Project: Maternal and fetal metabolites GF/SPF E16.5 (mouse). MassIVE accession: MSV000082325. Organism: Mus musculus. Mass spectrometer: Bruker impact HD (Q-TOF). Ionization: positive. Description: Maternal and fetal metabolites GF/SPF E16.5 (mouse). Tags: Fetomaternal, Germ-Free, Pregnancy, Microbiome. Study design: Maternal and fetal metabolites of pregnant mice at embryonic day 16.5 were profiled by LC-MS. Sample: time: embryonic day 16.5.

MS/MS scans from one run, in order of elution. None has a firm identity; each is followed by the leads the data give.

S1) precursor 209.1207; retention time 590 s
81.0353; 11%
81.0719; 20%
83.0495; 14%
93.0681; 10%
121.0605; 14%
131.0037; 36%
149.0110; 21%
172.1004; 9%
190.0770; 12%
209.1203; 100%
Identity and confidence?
Formula: undetermined. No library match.

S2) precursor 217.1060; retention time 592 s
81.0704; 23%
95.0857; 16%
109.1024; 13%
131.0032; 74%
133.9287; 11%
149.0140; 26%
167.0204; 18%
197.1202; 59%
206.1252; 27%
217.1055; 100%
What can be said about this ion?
Fragments with one fitting formula: 95.0857 C7H11+, 81.0704 C6H9+. Formula: undetermined. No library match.

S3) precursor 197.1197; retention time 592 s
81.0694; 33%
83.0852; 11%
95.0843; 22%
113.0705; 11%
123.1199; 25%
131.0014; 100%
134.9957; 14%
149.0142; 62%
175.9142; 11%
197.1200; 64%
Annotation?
Neutral losses: C2H2O3 to 123.1199. Formula: undetermined. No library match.

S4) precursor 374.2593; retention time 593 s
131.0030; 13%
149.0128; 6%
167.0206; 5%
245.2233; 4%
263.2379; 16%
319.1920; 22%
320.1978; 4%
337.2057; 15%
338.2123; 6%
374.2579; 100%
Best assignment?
Formula: undetermined. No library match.

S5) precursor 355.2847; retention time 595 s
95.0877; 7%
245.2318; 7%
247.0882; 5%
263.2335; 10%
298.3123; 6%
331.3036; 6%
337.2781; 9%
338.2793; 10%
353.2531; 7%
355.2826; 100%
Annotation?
Best ion formula, uncertain: C21H39O4+.

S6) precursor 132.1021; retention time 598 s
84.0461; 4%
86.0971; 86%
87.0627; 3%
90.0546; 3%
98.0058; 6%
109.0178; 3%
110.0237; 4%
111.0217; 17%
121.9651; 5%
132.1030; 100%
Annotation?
Neutral losses: CH2O2 to 86.0971. Ion C6H14NO2+, likely [M+H]+ of C6H13NO2; structure open. This scan alone may not settle the call. Estimated probability 0.93.
Chance of each structure for C6H13NO2 [M+H]+: Leucine, CC(C)CC(N)C(=O)O 47%; Isoleucine, CCC(C)C(N)C(=O)O 6%; none of these 47%

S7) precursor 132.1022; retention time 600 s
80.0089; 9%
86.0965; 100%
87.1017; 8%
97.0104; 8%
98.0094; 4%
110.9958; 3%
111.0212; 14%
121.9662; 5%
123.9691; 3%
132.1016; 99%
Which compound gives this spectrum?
Neutral losses: CH2O2 to 86.0965. Ion C6H14NO2+, likely [M+H]+ of C6H13NO2; structure open. Likely class: Carboxylic acids and derivatives. This scan alone may not settle the call. Estimated probability 0.93.
Chance of each structure for C6H13NO2 [M+H]+: Leucine, CC(C)CC(N)C(=O)O 47%; Isoleucine, CCC(C)C(N)C(=O)O 6%; none of these 47%

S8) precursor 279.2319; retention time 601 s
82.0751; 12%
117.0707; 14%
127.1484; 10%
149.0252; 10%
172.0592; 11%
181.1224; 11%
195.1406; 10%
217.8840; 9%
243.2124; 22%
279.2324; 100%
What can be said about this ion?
Peaks explained: 181.1224 C11H17O2+, 127.1484 C9H19+, 117.0707 C9H9+. Best ion formula, uncertain: C18H31O2+.

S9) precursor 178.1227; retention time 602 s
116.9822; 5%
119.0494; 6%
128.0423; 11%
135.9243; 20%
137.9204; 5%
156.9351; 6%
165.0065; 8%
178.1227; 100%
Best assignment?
Neutral losses: C3H9N to 119.0494. Best ion formula, uncertain: C11H16NO+. This scan alone may not settle the call.

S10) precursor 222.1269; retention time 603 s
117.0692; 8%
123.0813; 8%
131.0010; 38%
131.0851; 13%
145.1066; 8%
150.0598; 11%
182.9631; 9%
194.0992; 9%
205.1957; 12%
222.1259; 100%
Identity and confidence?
Fragments with one fitting formula: 117.0692 C9H9+. Formula: undetermined. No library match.

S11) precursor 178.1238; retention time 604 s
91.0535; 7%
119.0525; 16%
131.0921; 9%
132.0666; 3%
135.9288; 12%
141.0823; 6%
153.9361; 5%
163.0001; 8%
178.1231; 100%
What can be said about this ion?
Composition C11H16NO+; not identified further. This scan alone may not settle the call.

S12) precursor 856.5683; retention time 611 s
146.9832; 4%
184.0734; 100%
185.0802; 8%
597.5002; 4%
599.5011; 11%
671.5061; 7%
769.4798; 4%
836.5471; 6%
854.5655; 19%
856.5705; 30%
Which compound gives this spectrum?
Main product ions: 599.5011 C39H67O4+, 184.0734 C5H15NO4P+. Best ion formula, uncertain: C46H83NO11P+. Estimated probability 0.58.

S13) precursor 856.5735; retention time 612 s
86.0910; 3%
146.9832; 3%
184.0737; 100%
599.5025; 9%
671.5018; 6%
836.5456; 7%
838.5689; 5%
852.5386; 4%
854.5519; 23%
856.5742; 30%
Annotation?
Probably PC 42:10, C50H80NO8P, as [M+H]+. What was isolated is the M+2 isotope of that ion. Estimated probability 0.72.

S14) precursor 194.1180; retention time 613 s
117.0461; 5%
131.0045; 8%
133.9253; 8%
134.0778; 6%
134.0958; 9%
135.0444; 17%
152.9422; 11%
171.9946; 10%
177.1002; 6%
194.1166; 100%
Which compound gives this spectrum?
Neutral losses: C3H9N to 135.0444, C2H4O2 to 134.0958. Assigned ions: 135.0444 C8H7O2+, 134.0958 C9H12N+. Ion C11H16NO2+, likely [M+H]+ of C11H15NO2; structure open.

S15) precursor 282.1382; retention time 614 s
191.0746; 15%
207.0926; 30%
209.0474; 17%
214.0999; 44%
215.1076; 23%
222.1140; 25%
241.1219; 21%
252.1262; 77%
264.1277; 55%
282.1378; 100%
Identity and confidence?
Neutral losses: H2O to 264.1277, C3H9NO2 to 191.0746. Formula: undetermined. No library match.

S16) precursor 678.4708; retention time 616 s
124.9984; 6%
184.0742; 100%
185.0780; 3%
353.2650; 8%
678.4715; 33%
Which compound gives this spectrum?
A weak lead: PC 27:1;O, C35H68NO9P, [M+H]+. This scan alone may not settle the call. Estimated probability 0.66.

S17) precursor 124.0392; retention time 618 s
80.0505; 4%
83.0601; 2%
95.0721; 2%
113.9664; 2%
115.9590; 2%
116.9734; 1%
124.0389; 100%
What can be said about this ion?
Composition C6H6NO2+; not identified further. This scan alone may not settle the call.

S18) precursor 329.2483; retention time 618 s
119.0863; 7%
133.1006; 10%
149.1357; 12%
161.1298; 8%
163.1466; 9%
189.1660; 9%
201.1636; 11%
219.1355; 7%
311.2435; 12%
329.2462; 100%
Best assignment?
Fragment formulas: 201.1636 C15H21+, 133.1006 C10H13+, 119.0863 C9H11+. Best ion formula, uncertain: C22H33O2+.

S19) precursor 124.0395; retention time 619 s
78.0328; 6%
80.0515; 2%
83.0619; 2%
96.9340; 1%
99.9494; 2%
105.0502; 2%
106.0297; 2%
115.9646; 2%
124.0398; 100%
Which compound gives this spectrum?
Neutral losses: H2O to 106.0297, CH2O2 to 78.0328. Composition C6H6NO2+; not identified further.

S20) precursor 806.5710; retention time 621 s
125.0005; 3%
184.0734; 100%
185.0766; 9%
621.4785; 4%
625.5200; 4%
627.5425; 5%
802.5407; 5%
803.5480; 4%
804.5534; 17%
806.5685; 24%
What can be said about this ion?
Ion C46H81NO8P+, likely [M+H]+ of C46H80NO8P; structure open. Likely class: Glycerophospholipids. Estimated probability 0.98.

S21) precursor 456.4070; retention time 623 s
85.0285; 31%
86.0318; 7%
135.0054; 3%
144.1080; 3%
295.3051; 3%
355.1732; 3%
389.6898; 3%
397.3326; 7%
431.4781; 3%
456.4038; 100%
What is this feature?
Neutral losses: C3H9N to 397.3326. Best ion formula, uncertain: C27H54NO4+. This scan alone may not settle the call. Estimated probability 0.84.

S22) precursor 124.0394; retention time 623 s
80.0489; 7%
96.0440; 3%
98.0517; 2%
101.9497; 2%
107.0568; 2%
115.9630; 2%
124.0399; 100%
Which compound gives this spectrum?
Neutral losses: CO to 96.0440, CO2 to 80.0489. Assigned ions: 96.0440 C5H6NO+, 80.0489 C5H6N+. [M+H]+ of C6H5NO2; best candidate, uncertain: nicotinic acid, O=C(O)c1cccnc1. Likely class: Pyridines and derivatives. Estimated probability 0.56.
Chance of each structure for C6H5NO2 [M+H]+: nicotinic acid, O=C(O)c1cccnc1 56%; Isonicotinic acid, O=C(O)c1ccncc1 26%; none of these 18%

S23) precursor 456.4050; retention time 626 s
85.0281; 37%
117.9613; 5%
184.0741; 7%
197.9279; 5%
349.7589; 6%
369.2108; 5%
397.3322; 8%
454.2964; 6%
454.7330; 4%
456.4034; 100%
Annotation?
Neutral losses: C3H9N to 397.3322. Composition C27H54NO4+; not identified further.

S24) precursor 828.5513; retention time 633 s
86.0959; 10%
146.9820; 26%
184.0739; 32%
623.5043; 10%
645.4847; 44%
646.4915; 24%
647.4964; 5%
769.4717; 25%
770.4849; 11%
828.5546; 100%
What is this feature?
A weak lead: PC 38:6, C46H80NO8P, [M+Na]+. Estimated probability 0.64.

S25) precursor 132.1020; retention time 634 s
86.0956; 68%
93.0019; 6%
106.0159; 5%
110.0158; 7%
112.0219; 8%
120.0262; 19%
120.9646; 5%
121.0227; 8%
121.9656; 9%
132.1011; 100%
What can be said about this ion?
Neutral losses: CH2O2 to 86.0956. Tentatively Leucine, CC(C)CC(N)C(=O)O or a related isomer (C6H13NO2, [M+H]+). This scan alone may not settle the call. Estimated probability 0.58.
Chance of each structure for C6H13NO2 [M+H]+: Leucine, CC(C)CC(N)C(=O)O 58%; Isoleucine, CCC(C)C(N)C(=O)O 8%; none of these 34%

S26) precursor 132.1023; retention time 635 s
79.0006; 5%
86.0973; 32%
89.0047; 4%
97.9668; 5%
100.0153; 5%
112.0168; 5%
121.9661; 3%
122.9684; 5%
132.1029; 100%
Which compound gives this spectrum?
Neutral losses: CH2O2 to 86.0973. Composition C6H14NO2+; not identified further. This scan alone may not settle the call.

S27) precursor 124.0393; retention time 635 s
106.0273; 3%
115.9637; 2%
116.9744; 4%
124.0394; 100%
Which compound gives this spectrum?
Composition C6H6NO2+; not identified further.

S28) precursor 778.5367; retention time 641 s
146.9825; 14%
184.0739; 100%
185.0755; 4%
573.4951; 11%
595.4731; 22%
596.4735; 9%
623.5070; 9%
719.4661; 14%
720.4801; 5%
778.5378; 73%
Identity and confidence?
Assigned ions: 719.4661 C41H68O8P+, 595.4731 C39H63O4+, 184.0739 C5H15NO4P+. Ion C44H77NO8P+, likely [M+H]+ of C44H76NO8P; structure open. Estimated probability 0.87.

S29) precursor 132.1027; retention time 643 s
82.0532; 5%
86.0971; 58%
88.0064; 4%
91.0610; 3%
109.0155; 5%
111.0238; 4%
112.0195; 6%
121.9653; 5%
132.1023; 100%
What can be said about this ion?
Neutral losses: CH2O2 to 86.0971. Ion C6H14NO2+, likely [M+H]+ of C6H13NO2; structure open. Likely class: Carboxylic acids and derivatives. This scan alone may not settle the call. Estimated probability 0.74.
Chance of each structure for C6H13NO2 [M+H]+: Leucine, CC(C)CC(N)C(=O)O 25%; Isoleucine, CCC(C)C(N)C(=O)O 3%; none of these 72%

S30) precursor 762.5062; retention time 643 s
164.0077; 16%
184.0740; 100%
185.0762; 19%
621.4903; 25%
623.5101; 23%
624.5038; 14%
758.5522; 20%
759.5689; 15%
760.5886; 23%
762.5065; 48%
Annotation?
Composition C41H74NNaO8P+; not identified further. Likely class: Glycerophospholipids. Another ion of the same compound would help confirm this. Estimated probability 0.97.

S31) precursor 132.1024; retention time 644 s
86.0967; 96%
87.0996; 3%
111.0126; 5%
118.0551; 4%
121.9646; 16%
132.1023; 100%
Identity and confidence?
Neutral losses: CH2O2 to 86.0967. Ion C6H14NO2+, likely [M+H]+ of C6H13NO2; structure open. Likely class: Carboxylic acids and derivatives. Estimated probability 0.79.
Chance of each structure for C6H13NO2 [M+H]+: Leucine, CC(C)CC(N)C(=O)O 27%; Isoleucine, CCC(C)C(N)C(=O)O 4%; none of these 69%

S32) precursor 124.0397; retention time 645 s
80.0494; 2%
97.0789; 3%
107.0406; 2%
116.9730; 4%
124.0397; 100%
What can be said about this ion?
Neutral losses: CO2 to 80.0494. Best ion formula, uncertain: C6H6NO2+.

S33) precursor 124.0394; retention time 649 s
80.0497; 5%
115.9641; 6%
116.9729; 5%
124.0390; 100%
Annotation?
Neutral losses: CO2 to 80.0497. Composition C6H6NO2+; not identified further.

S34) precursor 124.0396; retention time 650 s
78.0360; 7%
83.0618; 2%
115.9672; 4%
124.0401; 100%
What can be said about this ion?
Best ion formula, uncertain: C6H6NO2+.
